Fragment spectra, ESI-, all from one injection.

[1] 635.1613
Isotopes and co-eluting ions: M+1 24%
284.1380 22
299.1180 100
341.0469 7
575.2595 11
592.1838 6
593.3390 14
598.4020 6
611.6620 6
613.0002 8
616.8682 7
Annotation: Best ion formula, uncertain: C29H31O16-. This scan alone may not settle the call. Much of the strong signal is not assigned to this ion. tR 6347 s. Collision energy 35.

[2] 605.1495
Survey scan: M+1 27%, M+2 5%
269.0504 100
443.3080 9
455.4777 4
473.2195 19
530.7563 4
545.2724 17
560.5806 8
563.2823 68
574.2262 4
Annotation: Best ion formula, uncertain: C28H29O15-. This scan alone may not settle the call. Much of the strong signal is not assigned to this ion. tR 6343 s. Collision energy 35.

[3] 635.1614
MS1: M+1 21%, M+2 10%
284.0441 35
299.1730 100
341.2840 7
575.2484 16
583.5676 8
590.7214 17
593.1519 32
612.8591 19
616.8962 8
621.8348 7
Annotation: Best ion formula, uncertain: C29H31O16-. This scan alone may not settle the call. tR 6350 s. Collision energy 35.

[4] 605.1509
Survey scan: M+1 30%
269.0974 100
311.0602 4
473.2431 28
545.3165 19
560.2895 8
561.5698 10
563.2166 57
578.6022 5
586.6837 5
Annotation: Best ion formula, uncertain: C28H29O15-. Much of the strong signal is not assigned to this ion. tR 6346 s. Collision energy 35.

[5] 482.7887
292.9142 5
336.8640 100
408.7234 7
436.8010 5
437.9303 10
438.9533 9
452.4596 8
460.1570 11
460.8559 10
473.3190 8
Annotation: Likely inorganic or metal-containing ion. Confidence 0.65. The spectrum may be mixed. tR 6331 s. Collision energy 35.

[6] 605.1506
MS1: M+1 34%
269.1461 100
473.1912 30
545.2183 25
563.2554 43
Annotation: Composition C28H29O15-; not identified further. This scan alone may not settle the call. Much of the strong signal is not assigned to this ion. tR 6308 s. Collision energy 35.

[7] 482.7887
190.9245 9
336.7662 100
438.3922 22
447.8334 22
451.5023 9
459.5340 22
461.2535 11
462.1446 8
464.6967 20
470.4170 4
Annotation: Likely inorganic or metal-containing ion. Confidence 0.65. The spectrum may be mixed. tR 6404 s. Collision energy 35.

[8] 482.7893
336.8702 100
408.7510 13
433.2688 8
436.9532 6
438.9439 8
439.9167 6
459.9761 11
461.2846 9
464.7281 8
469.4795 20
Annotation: Likely inorganic or metal-containing ion. Confidence 0.65. The spectrum may be mixed. tR 6368 s. Collision energy 35.

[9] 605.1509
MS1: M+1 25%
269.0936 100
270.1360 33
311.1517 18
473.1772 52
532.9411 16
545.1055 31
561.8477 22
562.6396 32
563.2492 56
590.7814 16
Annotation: Best ion formula, uncertain: C28H29O15-. This scan alone may not settle the call. Much of the strong signal is not assigned to this ion. tR 6361 s. Collision energy 35.

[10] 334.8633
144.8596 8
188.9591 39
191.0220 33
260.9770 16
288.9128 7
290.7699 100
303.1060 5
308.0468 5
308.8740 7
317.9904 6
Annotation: Likely inorganic or metal-containing ion. Confidence 0.65. tR 6340 s. Collision energy 35.

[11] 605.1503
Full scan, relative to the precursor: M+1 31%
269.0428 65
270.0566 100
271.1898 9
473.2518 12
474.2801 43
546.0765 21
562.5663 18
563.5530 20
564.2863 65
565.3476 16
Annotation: Best ion formula, uncertain: C28H29O15-. Much of the strong signal is not assigned to this ion. tR 6324 s. Collision energy 35.

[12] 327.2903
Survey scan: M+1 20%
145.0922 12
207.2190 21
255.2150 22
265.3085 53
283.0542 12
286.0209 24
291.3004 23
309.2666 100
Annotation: Composition C20H39O3-; not identified further. Much of the strong signal is not assigned to this ion. tR 6281 s. Collision energy 35.

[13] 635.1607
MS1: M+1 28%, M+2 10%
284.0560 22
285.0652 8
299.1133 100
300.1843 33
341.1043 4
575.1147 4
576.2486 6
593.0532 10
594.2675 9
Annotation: Best ion formula, uncertain: C29H31O16-. This scan alone may not settle the call. Confidence 0.77. tR 6317 s. Collision energy 35.
Fragment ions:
  299.1133 C14H19O7-
  341.1043 C19H17O6-

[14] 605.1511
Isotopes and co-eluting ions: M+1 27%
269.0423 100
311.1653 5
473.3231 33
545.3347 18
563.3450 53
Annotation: Composition C28H29O15-; not identified further. This scan alone may not settle the call. Much of the strong signal is not assigned to this ion. tR 6310 s. Collision energy 35.

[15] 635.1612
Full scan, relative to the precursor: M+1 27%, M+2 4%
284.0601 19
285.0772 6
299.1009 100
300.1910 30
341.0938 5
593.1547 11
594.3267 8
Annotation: Best ion formula, uncertain: C29H31O16-. This scan alone may not settle the call. tR 6316 s. Collision energy 35.

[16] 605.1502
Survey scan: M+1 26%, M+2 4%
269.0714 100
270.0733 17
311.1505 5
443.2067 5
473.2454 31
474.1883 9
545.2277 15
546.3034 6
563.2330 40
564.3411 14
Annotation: Best ion formula, uncertain: C28H29O15-. This scan alone may not settle the call. Much of the strong signal is not assigned to this ion. tR 6314 s. Collision energy 35.

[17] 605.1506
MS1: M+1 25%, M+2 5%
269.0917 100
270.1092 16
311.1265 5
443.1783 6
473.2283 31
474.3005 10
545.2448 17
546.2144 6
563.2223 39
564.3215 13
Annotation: Composition C28H29O15-; not identified further. This scan alone may not settle the call. Much of the strong signal is not assigned to this ion. tR 6315 s. Collision energy 35.

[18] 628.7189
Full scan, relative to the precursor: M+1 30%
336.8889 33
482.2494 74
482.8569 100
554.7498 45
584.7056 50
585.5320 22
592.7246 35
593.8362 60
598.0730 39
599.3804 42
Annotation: Likely inorganic or metal-containing ion. Confidence 0.65. tR 6365 s. Collision energy 35.

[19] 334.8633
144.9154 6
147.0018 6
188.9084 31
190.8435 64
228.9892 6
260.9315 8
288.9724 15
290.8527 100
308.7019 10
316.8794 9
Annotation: Likely inorganic or metal-containing ion. Confidence 0.65. tR 6334 s. Collision energy 35.

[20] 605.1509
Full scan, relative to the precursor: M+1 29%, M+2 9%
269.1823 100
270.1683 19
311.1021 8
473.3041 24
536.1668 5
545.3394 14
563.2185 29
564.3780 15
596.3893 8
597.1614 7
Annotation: Best ion formula, uncertain: C28H29O15-. This scan alone may not settle the call. Much of the strong signal is not assigned to this ion. tR 6354 s. Collision energy 35.

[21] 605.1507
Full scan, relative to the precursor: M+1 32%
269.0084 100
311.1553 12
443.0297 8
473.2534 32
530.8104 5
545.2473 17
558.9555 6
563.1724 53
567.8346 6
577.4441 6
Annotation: Best ion formula, uncertain: C28H29O15-. Much of the strong signal is not assigned to this ion. tR 6350 s. Collision energy 35.

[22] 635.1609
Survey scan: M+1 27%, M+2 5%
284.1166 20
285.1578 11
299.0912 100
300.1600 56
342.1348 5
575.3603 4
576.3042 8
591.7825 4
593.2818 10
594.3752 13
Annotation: Best ion formula, uncertain: C29H31O16-. Confidence 0.78. tR 6320 s. Collision energy 35.
Fragment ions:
  299.0912 C17H15O5-

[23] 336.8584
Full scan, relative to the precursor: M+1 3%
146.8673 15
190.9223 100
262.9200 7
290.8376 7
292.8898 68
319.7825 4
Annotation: Likely inorganic or metal-containing ion. This scan alone may not settle the call. Confidence 0.78. tR 6360 s. Collision energy 35.

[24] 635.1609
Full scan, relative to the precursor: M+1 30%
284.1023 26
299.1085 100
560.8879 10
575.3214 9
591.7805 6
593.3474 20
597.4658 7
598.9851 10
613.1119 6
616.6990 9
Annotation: Best ion formula, uncertain: C29H31O16-. Confidence 0.72. tR 6354 s. Collision energy 35.
Fragment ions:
  299.1085 C21H15O2-

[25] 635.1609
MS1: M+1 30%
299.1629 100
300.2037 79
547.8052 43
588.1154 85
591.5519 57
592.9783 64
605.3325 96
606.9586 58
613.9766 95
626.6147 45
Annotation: Best ion formula, uncertain: C29H31O16-. This scan alone may not settle the call. Much of the strong signal is not assigned to this ion. tR 6354 s. Collision energy 35.

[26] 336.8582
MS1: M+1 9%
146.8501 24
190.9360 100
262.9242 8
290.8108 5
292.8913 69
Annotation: Likely inorganic or metal-containing ion. Confidence 0.65. tR 6395 s. Collision energy 35.

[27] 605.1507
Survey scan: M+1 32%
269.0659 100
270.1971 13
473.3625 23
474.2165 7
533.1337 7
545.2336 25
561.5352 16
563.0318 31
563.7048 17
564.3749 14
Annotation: Best ion formula, uncertain: C28H29O15-. Much of the strong signal is not assigned to this ion. tR 6351 s. Collision energy 35.

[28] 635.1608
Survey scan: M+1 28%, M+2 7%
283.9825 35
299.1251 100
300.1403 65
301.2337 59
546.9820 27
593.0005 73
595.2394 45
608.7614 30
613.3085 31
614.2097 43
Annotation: Best ion formula, uncertain: C29H31O16-. This scan alone may not settle the call. Much of the strong signal is not assigned to this ion. tR 6328 s. Collision energy 35.

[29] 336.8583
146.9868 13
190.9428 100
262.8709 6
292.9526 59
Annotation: Likely inorganic or metal-containing ion. Confidence 0.65. tR 6318 s. Collision energy 35.

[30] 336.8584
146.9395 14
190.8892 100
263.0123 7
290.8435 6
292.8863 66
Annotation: Likely inorganic or metal-containing ion. Confidence 0.65. tR 6322 s. Collision energy 35.

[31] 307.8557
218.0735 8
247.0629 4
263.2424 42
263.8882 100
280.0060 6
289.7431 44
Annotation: Likely inorganic or metal-containing ion. Confidence 0.65. tR 6357 s. Collision energy 35.

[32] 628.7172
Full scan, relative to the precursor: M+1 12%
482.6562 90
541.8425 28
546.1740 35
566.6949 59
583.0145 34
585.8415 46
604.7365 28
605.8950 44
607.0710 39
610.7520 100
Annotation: Likely inorganic or metal-containing ion. Confidence 0.65. tR 6370 s. Collision energy 35.

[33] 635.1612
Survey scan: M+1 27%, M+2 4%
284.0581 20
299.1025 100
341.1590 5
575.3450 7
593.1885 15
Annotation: Best ion formula, uncertain: C29H31O16-. This scan alone may not settle the call. Much of the strong signal is not assigned to this ion. tR 6315 s. Collision energy 35.

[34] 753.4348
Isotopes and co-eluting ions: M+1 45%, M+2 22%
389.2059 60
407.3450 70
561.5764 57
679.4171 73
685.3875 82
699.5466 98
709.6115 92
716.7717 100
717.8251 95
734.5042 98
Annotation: Best ion formula, uncertain: C40H66O11P-. Much of the strong signal is not assigned to this ion. tR 6293 s. Collision energy 35.

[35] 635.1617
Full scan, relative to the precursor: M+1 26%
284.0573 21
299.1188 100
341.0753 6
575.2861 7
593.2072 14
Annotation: Best ion formula, uncertain: C29H31O16-. This scan alone may not settle the call. Much of the strong signal is not assigned to this ion. tR 6310 s. Collision energy 35.

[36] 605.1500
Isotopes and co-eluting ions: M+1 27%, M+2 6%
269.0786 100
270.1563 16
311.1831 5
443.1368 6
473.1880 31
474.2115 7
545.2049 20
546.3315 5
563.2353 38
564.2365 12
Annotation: Best ion formula, uncertain: C28H29O15-. This scan alone may not settle the call. Much of the strong signal is not assigned to this ion. tR 6317 s. Collision energy 35.

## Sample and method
Listed for the study as a whole: Petroselinum crispum, blank sample
Instrument: LTQ-FT (Thermo Fisher Scientific)
Sample metadata: organism: Petroselinum crispum; cultivar: Paramount; tissue: shoot; treatment: cultivation shelf grown, 34S labeled
Title: LC-MS analysis of parsley
Accession: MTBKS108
